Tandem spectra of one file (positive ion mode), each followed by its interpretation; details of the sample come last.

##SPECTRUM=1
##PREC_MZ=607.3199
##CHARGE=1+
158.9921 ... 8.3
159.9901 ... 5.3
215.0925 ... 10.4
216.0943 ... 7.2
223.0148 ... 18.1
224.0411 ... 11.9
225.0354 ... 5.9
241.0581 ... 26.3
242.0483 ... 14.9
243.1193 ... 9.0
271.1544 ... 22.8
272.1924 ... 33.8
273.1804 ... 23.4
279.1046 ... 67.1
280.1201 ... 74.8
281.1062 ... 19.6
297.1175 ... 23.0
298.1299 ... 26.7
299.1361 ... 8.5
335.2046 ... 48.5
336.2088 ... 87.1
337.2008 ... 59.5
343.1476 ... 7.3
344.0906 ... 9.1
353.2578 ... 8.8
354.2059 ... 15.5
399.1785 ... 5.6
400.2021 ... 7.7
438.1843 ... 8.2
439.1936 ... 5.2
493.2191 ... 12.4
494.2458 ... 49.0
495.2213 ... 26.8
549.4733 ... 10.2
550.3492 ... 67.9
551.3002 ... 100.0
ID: Ion formula probably C33H51O6P2+. What was isolated is the M+2 isotope of that ion. RT 3463 s.

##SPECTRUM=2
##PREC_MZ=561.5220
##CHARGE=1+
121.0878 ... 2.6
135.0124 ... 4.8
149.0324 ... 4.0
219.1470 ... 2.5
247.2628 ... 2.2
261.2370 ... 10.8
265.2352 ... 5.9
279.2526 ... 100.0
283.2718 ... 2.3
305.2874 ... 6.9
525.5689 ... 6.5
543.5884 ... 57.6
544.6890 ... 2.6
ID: Ion formula probably C37H69O3+. A better scan would help confirm this. Some main peaks are unassigned, so the spectrum may be mixed. RT 3464 s.

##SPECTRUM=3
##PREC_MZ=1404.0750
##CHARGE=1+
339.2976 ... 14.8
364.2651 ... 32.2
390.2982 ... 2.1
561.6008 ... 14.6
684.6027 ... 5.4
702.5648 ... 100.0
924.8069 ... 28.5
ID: Ion formula C78H153N2O14P2+; adduct and structure open. This ion alone may not settle the call. Some main peaks are unassigned, so the spectrum may be mixed. RT 3463 s.

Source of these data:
Species: Homo sapiens
Mass spectrometer: LTQ Orbitrap Velos
Time: 3 hours
Treatment: MERS-CoV delta35 mutant infection
Method: lipidomics, positive mode
Material: Calu-3 2B4 cells
Dataset: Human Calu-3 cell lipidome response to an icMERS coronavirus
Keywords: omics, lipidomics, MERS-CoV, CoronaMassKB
